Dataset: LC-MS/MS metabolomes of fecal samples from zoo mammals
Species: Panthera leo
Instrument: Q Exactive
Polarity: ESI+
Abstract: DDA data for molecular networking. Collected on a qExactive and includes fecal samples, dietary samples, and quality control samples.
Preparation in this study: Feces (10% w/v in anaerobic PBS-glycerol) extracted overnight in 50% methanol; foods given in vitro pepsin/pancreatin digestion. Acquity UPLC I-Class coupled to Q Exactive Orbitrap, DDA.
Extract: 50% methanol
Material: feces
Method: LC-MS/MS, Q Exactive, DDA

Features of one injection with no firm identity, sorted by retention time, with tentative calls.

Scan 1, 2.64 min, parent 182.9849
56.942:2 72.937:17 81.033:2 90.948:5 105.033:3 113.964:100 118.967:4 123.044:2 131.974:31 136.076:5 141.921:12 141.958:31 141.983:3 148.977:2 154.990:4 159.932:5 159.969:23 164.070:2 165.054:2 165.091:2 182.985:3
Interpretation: Likely inorganic or metal-containing ion.

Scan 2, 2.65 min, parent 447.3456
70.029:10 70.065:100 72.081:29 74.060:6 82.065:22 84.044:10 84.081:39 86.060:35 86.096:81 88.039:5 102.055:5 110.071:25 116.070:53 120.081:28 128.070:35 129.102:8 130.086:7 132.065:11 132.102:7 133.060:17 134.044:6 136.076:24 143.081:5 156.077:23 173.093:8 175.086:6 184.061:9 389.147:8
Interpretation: Small ions: 156.077 C6H10N3O2+, 143.081 C6H11N2O2+, 136.076 C8H10NO+, 132.065 C5H10NO3+, 130.086 C6H12NO2+, 129.102 C6H13N2O+, 128.070 C6H10NO2+, 120.081 C8H10N+, 116.070 C5H10NO2+, 110.071 C5H8N3+, 102.055 C4H8NO2+, 88.039 C3H6NO2+, 86.096 C5H12N+, 86.060 C4H8NO+, 84.081 C5H10N+, 84.044 C4H6NO+, 82.065 C5H8N+, 74.060 C3H8NO+, 72.081 C4H10N+, 70.065 C4H8N+, 70.029 C3H4NO+. Often a marker: 136.076 (tyrosine immonium), 120.081 (phenylalanine immonium), 110.071 (histidine immonium); isomers are possible.

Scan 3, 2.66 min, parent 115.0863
56.050:3[C3H6N+ loss of C2H5NO] 58.065:22[C3H8N+ loss of C2H3NO] 87.092:15[C4H11N2+ loss of CO] 115.087:100[C5H11N2O+ precursor]
Interpretation: Tentatively 1,3-Dimethyl-2-imidazolidinone, CN1CCN(C)C1=O (C5H10N2O, [M+H]+).
Ranked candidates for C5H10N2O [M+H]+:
1,3-Dimethyl-2-imidazolidinone, CN1CCN(C)C1=O, p=0.68
1-methylpiperazin-2-one, CN1CCNCC1=O, p=0.07
other, p=0.25

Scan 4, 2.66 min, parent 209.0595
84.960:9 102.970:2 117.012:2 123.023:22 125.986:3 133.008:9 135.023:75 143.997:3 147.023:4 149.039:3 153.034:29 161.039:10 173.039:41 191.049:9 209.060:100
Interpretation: Formula candidates: C14H9O2+, score 0.80. Neutral losses: H2O to 191.049, 2 H2O to 173.039.

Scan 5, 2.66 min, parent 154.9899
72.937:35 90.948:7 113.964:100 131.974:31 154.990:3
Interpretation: Likely inorganic or metal-containing ion.

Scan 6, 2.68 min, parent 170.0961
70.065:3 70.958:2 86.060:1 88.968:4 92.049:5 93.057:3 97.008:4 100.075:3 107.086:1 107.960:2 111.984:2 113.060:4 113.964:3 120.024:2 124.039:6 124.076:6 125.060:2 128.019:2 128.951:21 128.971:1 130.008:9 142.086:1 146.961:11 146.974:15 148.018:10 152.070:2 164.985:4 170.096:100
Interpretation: Ion formula probably C12H12N+.

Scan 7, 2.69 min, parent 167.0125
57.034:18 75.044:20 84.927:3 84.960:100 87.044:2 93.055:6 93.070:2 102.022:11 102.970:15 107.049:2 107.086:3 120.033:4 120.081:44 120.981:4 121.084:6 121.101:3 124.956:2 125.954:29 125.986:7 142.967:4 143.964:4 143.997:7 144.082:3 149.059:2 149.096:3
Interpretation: Likely calcium adduct ion: CaC5H7N2O2+. A better scan would help confirm this.

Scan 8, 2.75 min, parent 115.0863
56.050:3[C3H6N+ loss of C2H5NO] 58.065:21[C3H8N+ loss of C2H3NO] 87.092:13[C4H11N2+ loss of CO] 115.086:100[C5H11N2O+ precursor]
Interpretation: Tentatively 1,3-Dimethyl-2-imidazolidinone, CN1CCN(C)C1=O (C5H10N2O, [M+H]+).
Ranked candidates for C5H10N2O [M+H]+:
1,3-Dimethyl-2-imidazolidinone, CN1CCN(C)C1=O, p=0.68
1-methylpiperazin-2-one, CN1CCNCC1=O, p=0.07
other, p=0.25

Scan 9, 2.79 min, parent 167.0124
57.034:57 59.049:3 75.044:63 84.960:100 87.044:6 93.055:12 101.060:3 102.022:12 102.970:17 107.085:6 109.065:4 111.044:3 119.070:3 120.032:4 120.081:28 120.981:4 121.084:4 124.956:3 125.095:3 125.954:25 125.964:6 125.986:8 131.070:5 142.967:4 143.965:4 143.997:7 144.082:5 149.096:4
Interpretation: Likely calcium adduct ion: CaC5H7N2O2+. A better scan would help confirm this.

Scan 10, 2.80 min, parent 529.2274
70.065:9[C4H8N+] 82.065:2 84.081:2 86.096:6[C5H12N+] 116.070:5[C5H10NO2+] 128.071:14[C6H10NO2+] 136.076:100[C8H10NO+] 147.044:3 148.076:5[C9H10NO+] 165.055:5[C9H9O3+] 182.081:23[C9H12NO3+] 193.097:18[C10H13N2O2+] 221.092:21[C11H13N2O3+] 239.102:20[C11H15N2O4+]
Interpretation: Ion formula probably C26H33N4O8+.

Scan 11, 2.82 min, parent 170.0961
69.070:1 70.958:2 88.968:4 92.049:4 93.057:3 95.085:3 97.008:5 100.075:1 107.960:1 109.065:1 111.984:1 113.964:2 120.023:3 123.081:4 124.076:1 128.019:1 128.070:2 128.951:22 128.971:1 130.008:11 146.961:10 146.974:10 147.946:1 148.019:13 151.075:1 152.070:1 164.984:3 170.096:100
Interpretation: Ion formula probably C12H12N+.

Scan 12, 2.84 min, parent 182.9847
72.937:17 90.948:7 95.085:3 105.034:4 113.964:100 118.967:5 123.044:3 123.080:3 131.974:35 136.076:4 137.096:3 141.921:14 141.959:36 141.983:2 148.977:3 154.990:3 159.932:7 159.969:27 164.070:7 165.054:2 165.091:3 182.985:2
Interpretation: Likely inorganic or metal-containing ion.

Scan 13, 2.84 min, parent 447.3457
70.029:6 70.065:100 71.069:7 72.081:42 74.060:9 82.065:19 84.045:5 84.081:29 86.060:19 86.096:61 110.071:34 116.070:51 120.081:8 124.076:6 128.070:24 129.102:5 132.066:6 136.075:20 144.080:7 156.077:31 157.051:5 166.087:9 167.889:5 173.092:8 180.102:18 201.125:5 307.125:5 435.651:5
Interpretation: Small ions: 173.092 C7H13N2O3+, 166.087 C9H12NO2+, 156.077 C6H10N3O2+, 136.075 C8H10NO+, 129.102 C6H13N2O+, 128.070 C6H10NO2+, 124.076 C7H10NO+, 120.081 C8H10N+, 116.070 C5H10NO2+, 110.071 C5H8N3+, 86.096 C5H12N+, 86.060 C4H8NO+, 84.081 C5H10N+, 84.045 C4H6NO+, 82.065 C5H8N+, 74.060 C3H8NO+, 72.081 C4H10N+, 70.065 C4H8N+, 70.029 C3H4NO+. Often a marker: 136.075 (tyrosine immonium), 110.071 (histidine immonium), 86.096 (leucine or isoleucine immonium); isomers are possible.

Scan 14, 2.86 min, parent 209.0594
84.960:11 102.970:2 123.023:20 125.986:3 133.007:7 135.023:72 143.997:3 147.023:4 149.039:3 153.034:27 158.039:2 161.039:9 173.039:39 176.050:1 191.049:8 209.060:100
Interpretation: Formula candidates: C14H9O2+, score 0.84. Neutral losses: H2O to 191.049, 2 H2O to 173.039.

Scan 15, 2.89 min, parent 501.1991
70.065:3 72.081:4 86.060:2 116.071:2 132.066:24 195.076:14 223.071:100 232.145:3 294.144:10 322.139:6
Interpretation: Formula candidates: C21H33N4O8S+, score 0.37. Small ions: 132.066 C5H10NO3+.

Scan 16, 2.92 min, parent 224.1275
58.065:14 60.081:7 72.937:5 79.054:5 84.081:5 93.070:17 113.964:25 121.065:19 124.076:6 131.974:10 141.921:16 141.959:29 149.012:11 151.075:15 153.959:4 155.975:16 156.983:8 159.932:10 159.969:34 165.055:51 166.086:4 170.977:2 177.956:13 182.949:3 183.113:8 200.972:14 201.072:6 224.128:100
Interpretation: Composition C12H18NO3+; not identified further. A better scan would help confirm this.

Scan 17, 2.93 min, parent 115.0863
56.050:3[C3H6N+ loss of C2H5NO] 58.065:21[C3H8N+ loss of C2H3NO] 87.092:14[C4H11N2+ loss of CO] 115.087:100[C5H11N2O+ precursor]
Interpretation: Tentatively 1,3-Dimethyl-2-imidazolidinone, CN1CCN(C)C1=O (C5H10N2O, [M+H]+).
Ranked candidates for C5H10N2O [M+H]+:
1,3-Dimethyl-2-imidazolidinone, CN1CCN(C)C1=O, p=0.68
1-methylpiperazin-2-one, CN1CCNCC1=O, p=0.07
other, p=0.25

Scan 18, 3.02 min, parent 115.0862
56.050:3[C3H6N+ loss of C2H5NO] 58.065:22[C3H8N+ loss of C2H3NO] 87.092:14[C4H11N2+ loss of CO] 115.087:100[C5H11N2O+ precursor]
Interpretation: Tentatively 1,3-Dimethyl-2-imidazolidinone, CN1CCN(C)C1=O (C5H10N2O, [M+H]+).
Ranked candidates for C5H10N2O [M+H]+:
1,3-Dimethyl-2-imidazolidinone, CN1CCN(C)C1=O, p=0.68
1-methylpiperazin-2-one, CN1CCNCC1=O, p=0.07
other, p=0.25

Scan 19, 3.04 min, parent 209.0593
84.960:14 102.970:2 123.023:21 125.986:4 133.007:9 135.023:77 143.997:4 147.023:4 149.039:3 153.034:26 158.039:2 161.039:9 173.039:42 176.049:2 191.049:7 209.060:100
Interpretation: Likely calcium adduct ion: CaC8H13N2O2+. A better scan would help confirm this.
